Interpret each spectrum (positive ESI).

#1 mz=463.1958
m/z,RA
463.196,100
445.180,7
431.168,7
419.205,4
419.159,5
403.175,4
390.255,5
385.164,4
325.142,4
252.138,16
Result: Ion C24H31O9+, likely [M+H]+ of C24H30O9; structure open. tR 396 s.

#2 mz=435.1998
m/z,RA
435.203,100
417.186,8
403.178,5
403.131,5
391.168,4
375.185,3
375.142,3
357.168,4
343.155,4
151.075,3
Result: Fragments with one fitting formula: 151.075 C9H11O2+. tR 408 s.

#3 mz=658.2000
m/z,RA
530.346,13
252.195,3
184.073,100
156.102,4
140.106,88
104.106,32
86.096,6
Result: Fragments with one fitting formula: 140.106 C8H14NO+, 104.106 C5H14NO+, 86.096 C5H12N+. tR 443 s.

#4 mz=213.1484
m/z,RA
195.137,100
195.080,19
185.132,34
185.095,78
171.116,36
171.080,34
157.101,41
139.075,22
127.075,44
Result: Ion formula C12H21O3+; adduct and structure open. This scan alone may not settle the call. tR 459 s.

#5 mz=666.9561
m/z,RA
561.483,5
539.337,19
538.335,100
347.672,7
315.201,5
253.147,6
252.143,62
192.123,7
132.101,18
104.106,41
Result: Fragments with one fitting formula: 132.101 C6H14NO2+, 104.106 C5H14NO+. tR 466 s.

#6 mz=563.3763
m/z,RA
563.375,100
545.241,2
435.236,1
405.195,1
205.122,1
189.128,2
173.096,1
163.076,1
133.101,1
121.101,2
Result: Ion formula C27H56NaO10+; adduct and structure open. Another ion of the same compound would help confirm this. tR 476 s.

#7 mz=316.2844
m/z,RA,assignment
316.286,93,precursor
298.273,65,C18H36NO2+ loss of H2O
298.182,36,
284.177,50,
284.128,19,
256.135,25,
241.215,36,C15H29O2+ loss of C3H9NO
116.106,100,C6H14NO+
98.096,24,C6H12N+
62.060,40,C2H8NO+
Result: Ion C18H38NO3+, likely [M+H]+ of C18H37NO3; structure open. This scan alone may not settle the call. tR 492 s.

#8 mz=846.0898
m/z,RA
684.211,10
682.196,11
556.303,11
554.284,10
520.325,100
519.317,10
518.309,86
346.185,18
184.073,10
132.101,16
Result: Fragments with one fitting formula: 132.101 C6H14NO2+. tR 537 s.

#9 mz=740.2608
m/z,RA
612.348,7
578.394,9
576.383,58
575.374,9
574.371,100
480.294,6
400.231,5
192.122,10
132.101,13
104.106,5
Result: Fragments with one fitting formula: 132.101 C6H14NO2+, 104.106 C5H14NO+. tR 551 s.

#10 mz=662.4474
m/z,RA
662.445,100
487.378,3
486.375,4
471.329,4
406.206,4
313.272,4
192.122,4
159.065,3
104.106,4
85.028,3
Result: Fragments with one fitting formula: 159.065 C7H11O4+, 104.106 C5H14NO+, 85.028 C4H5O2+. tR 565 s.

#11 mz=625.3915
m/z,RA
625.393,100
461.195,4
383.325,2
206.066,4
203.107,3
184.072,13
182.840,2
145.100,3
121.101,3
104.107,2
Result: Fragments with one fitting formula: 145.100 C11H13+, 104.107 C5H14NO+. tR 571 s.

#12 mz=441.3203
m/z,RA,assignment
423.325,65,
409.315,75,
265.252,55,
159.064,75,C7H11O4+
135.116,62,C10H15+
123.116,62,C9H15+
121.101,57,C9H13+
109.100,100,C8H13+
97.100,55,C7H13+
95.085,73,C7H11+
Result: Ion formula probably C25H45O6+. tR 652 s.

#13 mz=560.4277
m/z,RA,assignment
560.426,100,precursor
543.648,1,
444.844,1,
417.460,1,
416.741,1,
381.790,1,
334.234,16,C18H33NNaO3+
320.219,16,C17H31NNaO3+
234.116,1,
105.117,1,
Result: Ion C32H59NNaO5+, likely [M+Na]+ of C32H59NO5; structure open. This scan alone may not settle the call. tR 740 s.
Chance of each structure for C32H59NO5 [M+Na]+: 2-[8-[(Z)-tetradec-9-enoyl]oxyhexadecanoylamino]acetic acid, CCCCC=CCCCCCCCC(=O)OC(CCCCCCCC)CCCCCCC(=O)NCC(=O)O 0.20; CC(C)CCCCCCC=CCCC(=O)OC(CCCCCCCCCCC(C)C)CC(=O)NCC(=O)O (in silico) 0.04; none of these 0.76

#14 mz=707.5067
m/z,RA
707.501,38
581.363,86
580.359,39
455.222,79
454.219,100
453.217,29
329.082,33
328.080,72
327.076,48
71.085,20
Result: Ion formula probably C45H70O4P+. What was isolated is the M+2 isotope of that ion. tR 810 s.

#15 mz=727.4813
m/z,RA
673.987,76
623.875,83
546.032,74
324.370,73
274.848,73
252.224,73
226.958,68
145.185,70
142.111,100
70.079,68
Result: Ion formula probably C45H69NaO4P+. Another ion of the same compound would help confirm this. Much of the strong signal is not assigned to this ion. tR 820 s.

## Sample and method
Source given for the study: environmental samples
MS platform: LTQ Orbitrap Elite
Material: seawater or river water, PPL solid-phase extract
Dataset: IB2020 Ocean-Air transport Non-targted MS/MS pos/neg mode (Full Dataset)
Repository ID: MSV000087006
